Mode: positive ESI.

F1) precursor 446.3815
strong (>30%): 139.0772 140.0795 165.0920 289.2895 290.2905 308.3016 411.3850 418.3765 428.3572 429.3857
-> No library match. No formula scored well. RT 363 s.

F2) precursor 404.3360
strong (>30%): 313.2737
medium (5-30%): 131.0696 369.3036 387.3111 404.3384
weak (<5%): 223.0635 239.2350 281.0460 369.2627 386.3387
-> Fragments: 387.3111 C22H43O5+, 313.2737 C19H37O3+, 131.0696 C6H11O3+. Tentative composition C22H46NO5+. RT 210 s.

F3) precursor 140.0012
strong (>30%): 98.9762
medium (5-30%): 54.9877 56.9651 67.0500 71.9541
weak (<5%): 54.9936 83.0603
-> Reads as inorganic or metal-containing ion. RT 258 s.

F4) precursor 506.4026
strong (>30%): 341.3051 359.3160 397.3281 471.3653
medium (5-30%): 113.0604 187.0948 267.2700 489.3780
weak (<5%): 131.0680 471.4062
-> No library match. No formula scored well. Neutral losses: NH3 to 489.3780. Fragments with one fitting formula: 113.0604 C6H9O2+. RT 223 s.

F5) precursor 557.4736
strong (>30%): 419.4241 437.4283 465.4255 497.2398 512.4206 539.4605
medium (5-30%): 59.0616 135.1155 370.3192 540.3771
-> Tentative composition C33H65O6+. Another ion of the same compound would help confirm this. RT 251 s.

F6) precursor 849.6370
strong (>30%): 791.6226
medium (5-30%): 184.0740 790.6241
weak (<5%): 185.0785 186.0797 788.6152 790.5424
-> Tentative composition C48H91NaO8P+. Another ion of the same compound would help confirm this. RT 441 s.

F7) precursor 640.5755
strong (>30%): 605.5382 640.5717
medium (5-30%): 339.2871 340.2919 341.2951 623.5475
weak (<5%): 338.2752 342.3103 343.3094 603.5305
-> Ion formula C39H76NO5+; adduct and structure open. What was isolated is the M+2 isotope of that ion. RT 491 s.

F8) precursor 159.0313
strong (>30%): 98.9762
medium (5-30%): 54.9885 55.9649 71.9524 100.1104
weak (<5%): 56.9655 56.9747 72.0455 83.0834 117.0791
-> Reads as inorganic or metal-containing ion. RT 248 s.

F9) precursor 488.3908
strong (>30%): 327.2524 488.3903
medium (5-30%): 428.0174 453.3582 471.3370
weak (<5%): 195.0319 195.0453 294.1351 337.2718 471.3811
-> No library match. Tentative formulas, best first: C27H54NO6+ (score 0.15, explains 47%). Neutral losses: H2O + NH3 to 453.3582. RT 317 s.

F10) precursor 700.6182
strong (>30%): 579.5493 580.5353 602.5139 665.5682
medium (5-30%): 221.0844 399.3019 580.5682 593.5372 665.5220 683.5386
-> Tentative composition C43H83NNaO4+. Another ion of the same compound would help confirm this. RT 522 s.

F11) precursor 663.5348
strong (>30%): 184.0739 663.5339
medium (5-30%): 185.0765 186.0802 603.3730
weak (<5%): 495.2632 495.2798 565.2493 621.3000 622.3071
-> Probably SM 31:1;O2, C36H73N2O6P, as [M+H]+. What was isolated is the M+2 isotope of that ion. RT 289 s.

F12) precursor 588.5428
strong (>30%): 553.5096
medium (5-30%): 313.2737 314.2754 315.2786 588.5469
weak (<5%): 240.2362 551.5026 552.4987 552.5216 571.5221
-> Tentative composition C35H72NO5+. What was isolated is the M+2 isotope of that ion. RT 478 s.

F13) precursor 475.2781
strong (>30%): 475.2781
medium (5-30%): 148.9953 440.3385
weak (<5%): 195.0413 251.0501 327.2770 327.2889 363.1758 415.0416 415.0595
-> Tentative composition C22H45NaO7P+. Another ion of the same compound would help confirm this. RT 200 s.

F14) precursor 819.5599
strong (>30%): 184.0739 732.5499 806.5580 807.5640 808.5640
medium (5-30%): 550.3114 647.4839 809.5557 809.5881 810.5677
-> Tentative composition C46H80N2O8P+. RT 370 s.

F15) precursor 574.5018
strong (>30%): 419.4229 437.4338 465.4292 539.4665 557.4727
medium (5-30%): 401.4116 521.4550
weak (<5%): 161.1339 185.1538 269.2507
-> Main product ions: 539.4665 C33H63O5+, 521.4550 C33H61O4+, 465.4292 C30H57O3+, 437.4338 C29H57O2+, 185.1538 C11H21O2+, 161.1339 C12H17+. Likely formula C33H64O6 ([M+NH4]+, ion C33H68NO6+). RT 251 s.

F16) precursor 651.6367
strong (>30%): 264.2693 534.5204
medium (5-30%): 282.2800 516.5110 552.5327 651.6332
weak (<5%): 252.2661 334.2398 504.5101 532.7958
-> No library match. Tentative formulas, best first: C41H83N2O3+ (score 0.25, explains 44%). RT 435 s.

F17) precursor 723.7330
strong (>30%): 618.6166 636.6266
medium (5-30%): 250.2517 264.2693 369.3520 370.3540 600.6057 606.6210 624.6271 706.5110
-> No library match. Tentative formulas, best first: C46H95N2O3+ (score 0.34, explains 54%). RT 525 s.

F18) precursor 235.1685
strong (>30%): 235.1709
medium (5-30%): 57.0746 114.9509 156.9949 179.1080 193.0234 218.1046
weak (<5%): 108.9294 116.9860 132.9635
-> Tentative composition C15H23O2+. RT 248 s.

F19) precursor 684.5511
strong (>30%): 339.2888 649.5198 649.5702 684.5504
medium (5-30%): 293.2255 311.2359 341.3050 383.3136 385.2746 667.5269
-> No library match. No formula scored well. Neutral losses: NH3 to 667.5269, H2O + NH3 to 649.5198. RT 458 s.

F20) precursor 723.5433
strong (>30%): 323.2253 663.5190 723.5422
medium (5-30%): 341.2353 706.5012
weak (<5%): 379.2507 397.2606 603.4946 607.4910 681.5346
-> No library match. Tentative formulas, best first: C48H71N2O3+ (score 0.10, explains 87%). RT 534 s.

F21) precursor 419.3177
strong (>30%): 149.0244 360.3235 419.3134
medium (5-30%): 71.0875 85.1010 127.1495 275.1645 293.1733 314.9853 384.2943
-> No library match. No formula scored well. Fragments with one fitting formula: 127.1495 C9H19+, 85.1010 C6H13+. RT 279 s.

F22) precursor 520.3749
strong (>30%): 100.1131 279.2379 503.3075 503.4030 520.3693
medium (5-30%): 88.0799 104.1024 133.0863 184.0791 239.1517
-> Tentative composition C27H55NO6P+. RT 206 s.

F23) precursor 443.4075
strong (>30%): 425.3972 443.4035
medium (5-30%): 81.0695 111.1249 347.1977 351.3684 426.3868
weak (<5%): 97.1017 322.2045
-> Tentative composition C27H55O4+. Another ion of the same compound would help confirm this. RT 386 s.

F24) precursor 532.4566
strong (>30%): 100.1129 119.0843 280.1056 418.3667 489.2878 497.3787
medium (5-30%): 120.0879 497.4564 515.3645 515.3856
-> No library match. No formula scored well. Fragments with one fitting formula: 100.1129 C6H14N+. RT 209 s.

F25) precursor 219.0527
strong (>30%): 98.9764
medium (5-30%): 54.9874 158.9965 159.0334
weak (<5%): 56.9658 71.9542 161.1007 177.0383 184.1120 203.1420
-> Reads as metal adduct ion. RT 345 s.

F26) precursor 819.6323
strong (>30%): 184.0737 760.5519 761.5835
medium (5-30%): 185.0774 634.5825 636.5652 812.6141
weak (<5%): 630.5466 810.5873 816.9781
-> Probably SM 41:3;O2, C46H89N2O6P, as [M+Na]+. Another ion of the same compound would help confirm this. RT 428 s.

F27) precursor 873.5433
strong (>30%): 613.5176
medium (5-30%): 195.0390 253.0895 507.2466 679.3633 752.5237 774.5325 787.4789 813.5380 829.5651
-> Fragment formulas: 787.4789 C41H72O12P+, 613.5176 C40H69O4+. Likely formula C46H81O13P ([M+H]+, ion C46H82O13P+). RT 340 s.

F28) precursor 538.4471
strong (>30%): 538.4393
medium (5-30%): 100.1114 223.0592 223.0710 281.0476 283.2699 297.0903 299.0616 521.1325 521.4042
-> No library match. No formula scored well. Fragments with one fitting formula: 100.1114 C6H14N+. RT 247 s.

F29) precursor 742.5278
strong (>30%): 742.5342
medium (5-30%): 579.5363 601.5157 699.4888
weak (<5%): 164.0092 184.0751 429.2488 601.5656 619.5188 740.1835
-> Assigned ions: 601.5157 C37H70NaO4+, 164.0092 C2H8NNaO4P+. Tentative composition C39H78NNaO8P+. RT 440 s.

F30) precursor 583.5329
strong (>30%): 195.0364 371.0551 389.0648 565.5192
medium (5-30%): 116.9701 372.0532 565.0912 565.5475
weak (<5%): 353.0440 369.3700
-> Tentative composition C36H71O5+. Much of the strong signal is not assigned to this ion. RT 493 s.

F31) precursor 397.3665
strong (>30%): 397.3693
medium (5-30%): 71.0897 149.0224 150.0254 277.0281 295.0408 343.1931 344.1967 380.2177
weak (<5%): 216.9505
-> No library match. No formula scored well. RT 338 s.

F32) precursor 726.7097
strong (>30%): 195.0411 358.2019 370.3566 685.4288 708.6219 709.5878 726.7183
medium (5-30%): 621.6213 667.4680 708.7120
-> Tentative composition C49H92NO2+. RT 527 s.

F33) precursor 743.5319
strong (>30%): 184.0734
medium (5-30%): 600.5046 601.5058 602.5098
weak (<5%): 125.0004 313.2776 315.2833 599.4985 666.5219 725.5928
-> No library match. Tentative formulas, best first: C40H76N2O8P+ (score 0.12, explains 94%). RT 387 s.

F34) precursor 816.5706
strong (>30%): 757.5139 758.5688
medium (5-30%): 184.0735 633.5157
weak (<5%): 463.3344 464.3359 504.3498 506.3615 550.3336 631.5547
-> A weak lead: PC 36:3;O2, C44H82NO10P, [M+H]+. This scan alone may not settle the call. RT 410 s.

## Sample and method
Organism: Homo sapiens
Study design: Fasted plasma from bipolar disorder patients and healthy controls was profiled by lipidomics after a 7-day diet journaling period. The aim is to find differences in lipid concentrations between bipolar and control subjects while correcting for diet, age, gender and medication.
Method: positive mode QTOF
Material: fasted plasma
Clinical group: healthy control
Title: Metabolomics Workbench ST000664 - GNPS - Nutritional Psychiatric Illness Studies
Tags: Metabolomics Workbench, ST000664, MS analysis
